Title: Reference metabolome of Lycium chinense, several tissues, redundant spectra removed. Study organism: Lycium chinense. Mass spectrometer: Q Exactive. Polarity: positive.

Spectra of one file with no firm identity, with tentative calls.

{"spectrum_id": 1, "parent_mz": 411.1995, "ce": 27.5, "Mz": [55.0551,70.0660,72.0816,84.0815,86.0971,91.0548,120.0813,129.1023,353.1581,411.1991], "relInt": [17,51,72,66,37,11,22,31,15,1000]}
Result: By mass alone: 129.1023 C6H13N2O+, 120.0813 C8H10N+, 91.0548 C7H7+, 86.0971 C5H12N+, 84.0815 C5H10N+.

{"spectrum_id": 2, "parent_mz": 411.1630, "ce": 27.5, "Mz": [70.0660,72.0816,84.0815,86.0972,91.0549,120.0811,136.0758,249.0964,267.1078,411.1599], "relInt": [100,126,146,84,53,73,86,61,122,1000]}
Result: By mass alone: 136.0758 C8H10NO+, 120.0811 C8H10N+, 91.0549 C7H7+, 86.0972 C5H12N+, 84.0815 C5H10N+.

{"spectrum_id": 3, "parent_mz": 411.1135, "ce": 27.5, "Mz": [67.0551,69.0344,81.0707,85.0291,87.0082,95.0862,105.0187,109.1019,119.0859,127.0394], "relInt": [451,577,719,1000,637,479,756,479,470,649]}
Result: Losses from the precursor: C12H20O10 to 87.0082. By mass alone: 127.0394 C6H7O3+, 119.0859 C9H11+, 109.1019 C8H13+, 105.0187 C3H5O4+, 95.0862 C7H11+, 87.0082 C3H3O3+, 85.0291 C4H5O2+, 81.0707 C6H9+.

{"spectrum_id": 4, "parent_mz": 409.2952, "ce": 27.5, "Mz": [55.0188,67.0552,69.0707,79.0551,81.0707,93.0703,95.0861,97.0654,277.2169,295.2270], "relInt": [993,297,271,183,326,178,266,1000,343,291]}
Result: C24H41O5+; most likely C24H40O5 as [M+H]+. No structure assigned. Confidence 0.84.
Assigned peaks: 295.2270 C18H31O3+; 277.2169 C18H29O2+; 97.0654 C6H9O+; 95.0861 C7H11+; 93.0703 C7H9+; 81.0707 C6H9+; 79.0551 C6H7+; 69.0707 C5H9+; 67.0552 C5H7+; 55.0188 C3H3O+

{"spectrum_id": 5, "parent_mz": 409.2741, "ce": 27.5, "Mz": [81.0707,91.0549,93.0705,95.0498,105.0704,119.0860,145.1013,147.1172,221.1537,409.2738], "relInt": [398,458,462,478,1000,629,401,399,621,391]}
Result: C27H37O3+; most likely C27H36O3 as [M+H]+. No structure assigned. Confidence 0.81.
Assigned peaks: 409.2738 C27H37O3+ (precursor); 221.1537 C14H21O2+; 147.1172 C11H15+; 145.1013 C11H13+; 119.0860 C9H11+; 105.0704 C8H9+; 95.0498 C6H7O+; 93.0705 C7H9+; 91.0549 C7H7+; 81.0707 C6H9+
Possible structures for C27H36O3 [M+H]+ (probability): Apo-10'-violaxanthal, CC(C=CC=O)=CC=CC=C(C)C=CC=C(C)C=CC12OC1(C)CC(O)CC2(C)C, p=0.23; CC(C=CC=O)=CC=CC=C(C)C=CC=C(C)C1C=C2C(C)(C)CC(O)CC2(C)O1 (in silico), p=0.05; CC(=O)CCCC(C)(C)C(=O)C=CC(C)=CC=CC(C)=CC=CC=C(C)C=CC=O, p=0.03; other, p=0.69

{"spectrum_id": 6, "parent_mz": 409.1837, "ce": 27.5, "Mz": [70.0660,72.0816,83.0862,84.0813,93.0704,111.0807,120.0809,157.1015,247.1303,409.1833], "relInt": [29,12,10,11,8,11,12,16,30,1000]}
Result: Losses from the precursor: C6H10O5 to 247.1303. By mass alone: 157.1015 C12H13+, 120.0809 C8H10N+, 111.0807 C7H11O+, 93.0704 C7H9+, 84.0813 C5H10N+, 83.0862 C6H11+.

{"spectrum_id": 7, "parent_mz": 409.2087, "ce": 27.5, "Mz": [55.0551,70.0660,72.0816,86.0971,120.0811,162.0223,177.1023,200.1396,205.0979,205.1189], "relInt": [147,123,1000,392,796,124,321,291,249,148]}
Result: By mass alone: 120.0811 C8H10N+, 86.0971 C5H12N+.

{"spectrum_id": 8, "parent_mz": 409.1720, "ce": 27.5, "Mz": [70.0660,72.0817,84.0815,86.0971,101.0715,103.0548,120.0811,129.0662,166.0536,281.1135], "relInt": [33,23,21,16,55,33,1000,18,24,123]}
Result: By mass alone: 120.0811 C8H10N+, 101.0715 C4H9N2O+. Tentative formulas, best first: C18H25N4O7+ (91% of fragment height).

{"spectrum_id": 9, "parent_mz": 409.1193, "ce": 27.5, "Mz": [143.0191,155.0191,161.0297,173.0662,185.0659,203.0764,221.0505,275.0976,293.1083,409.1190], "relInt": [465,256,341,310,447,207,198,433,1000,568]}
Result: Tentative formulas, best first: C20H20F3N2O2S+ (86% of fragment height). If right, neutral C20H19F3N2O2S, [M+H]+.

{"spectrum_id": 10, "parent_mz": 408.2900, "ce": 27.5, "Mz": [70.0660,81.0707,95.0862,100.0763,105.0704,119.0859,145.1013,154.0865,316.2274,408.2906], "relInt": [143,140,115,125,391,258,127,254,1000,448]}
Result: C27H38NO2+; most likely C27H37NO2 as [M+H]+. No structure assigned. Confidence 0.71.
Assigned peaks: 408.2906 C27H38NO2+ (precursor); 316.2274 C20H30NO2+ (C7H8 lost); 154.0865 C8H12NO2+; 145.1013 C11H13+; 119.0859 C9H11+; 105.0704 C8H9+; 100.0763 C5H10NO+; 95.0862 C7H11+; 81.0707 C6H9+; 70.0660 C4H8N+

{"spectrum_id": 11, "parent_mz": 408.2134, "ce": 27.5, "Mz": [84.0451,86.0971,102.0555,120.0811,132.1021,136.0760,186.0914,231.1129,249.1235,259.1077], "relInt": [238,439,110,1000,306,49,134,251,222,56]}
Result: [M+H]+ of C20H29N3O6; a weak lead is Glu-Ile-Phe, CCC(C)C(NC(=O)C(N)CCC(=O)O)C(=O)NC(Cc1ccccc1)C(=O)O or something close to it. Confidence 0.52.
Assigned peaks: 259.1077 C14H15N2O3+; 249.1235 C13H17N2O3+; 231.1129 C13H15N2O2+; 186.0914 C12H12NO+; 136.0760 C8H10NO+; 132.1021 C6H14NO2+; 120.0811 C8H10N+; 102.0555 C4H8NO2+; 86.0971 C5H12N+; 84.0451 C4H6NO+
Possible structures for C20H29N3O6 [M+H]+ (probability): Glu-Phe-Ile, CCC(C)C(NC(=O)C(Cc1ccccc1)NC(=O)C(N)CCC(=O)O)C(=O)O, p=0.10; Glu-Ile-Phe, CCC(C)C(NC(=O)C(N)CCC(=O)O)C(=O)NC(Cc1ccccc1)C(=O)O, p=0.07; other, p=0.83

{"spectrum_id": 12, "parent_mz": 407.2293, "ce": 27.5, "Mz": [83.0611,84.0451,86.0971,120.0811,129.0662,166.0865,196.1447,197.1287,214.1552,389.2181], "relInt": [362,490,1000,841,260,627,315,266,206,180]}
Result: [M+H]+ of C20H30N4O5; a weak lead is Gln-Leu-Phe, CC(C)CC(NC(=O)C(N)CCC(N)=O)C(=O)NC(Cc1ccccc1)C(=O)O or something close to it. Likely class: Polypeptides. Confidence 0.52.
Assigned peaks: 389.2181 C20H29N4O4+ (H2O lost); 214.1552 C10H20N3O2+; 197.1287 C10H17N2O2+; 196.1447 C10H18N3O+; 166.0865 C9H12NO2+; 129.0662 C5H9N2O2+; 120.0811 C8H10N+; 86.0971 C5H12N+; 84.0451 C4H6NO+; 83.0611 C4H7N2+
Possible structures for C20H30N4O5 [M+H]+ (probability): Gln-Leu-Phe, CC(C)CC(NC(=O)C(N)CCC(N)=O)C(=O)NC(Cc1ccccc1)C(=O)O, p=0.22; Gln-Ile-Phe, CCC(C)C(NC(=O)C(N)CCC(N)=O)C(=O)NC(Cc1ccccc1)C(=O)O, p=0.07; other, p=0.71

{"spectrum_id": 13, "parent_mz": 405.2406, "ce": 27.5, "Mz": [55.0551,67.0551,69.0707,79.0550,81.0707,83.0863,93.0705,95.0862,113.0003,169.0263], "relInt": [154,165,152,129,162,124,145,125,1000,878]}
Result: By mass alone: 95.0862 C7H11+, 93.0705 C7H9+, 83.0863 C6H11+, 79.0550 C6H7+. Tentative formulas, best first: C20H38O6P+ (72% of fragment height). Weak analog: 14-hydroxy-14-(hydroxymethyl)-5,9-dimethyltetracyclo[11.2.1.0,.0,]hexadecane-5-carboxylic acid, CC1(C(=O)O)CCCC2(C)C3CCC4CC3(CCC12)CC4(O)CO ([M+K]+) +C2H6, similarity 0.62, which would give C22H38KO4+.

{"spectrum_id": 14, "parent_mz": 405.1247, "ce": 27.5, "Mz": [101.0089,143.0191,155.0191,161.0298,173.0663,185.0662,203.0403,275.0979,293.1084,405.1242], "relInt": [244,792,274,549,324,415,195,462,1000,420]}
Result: Not annotated.

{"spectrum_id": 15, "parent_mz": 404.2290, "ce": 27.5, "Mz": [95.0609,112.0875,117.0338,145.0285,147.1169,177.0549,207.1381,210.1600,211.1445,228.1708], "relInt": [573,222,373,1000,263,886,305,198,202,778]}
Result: Best ion formula, uncertain: C20H30N5O4+. Confidence 0.57.
Assigned peaks: 228.1708 C11H22N3O2+; 211.1445 C11H19N2O2+; 210.1600 C11H20N3O+; 207.1381 C13H19O2+; 177.0549 C10H9O3+; 147.1169 C11H15+; 145.0285 C9H5O2+; 117.0338 C8H5O+; 112.0875 C5H10N3+; 95.0609 C5H7N2+
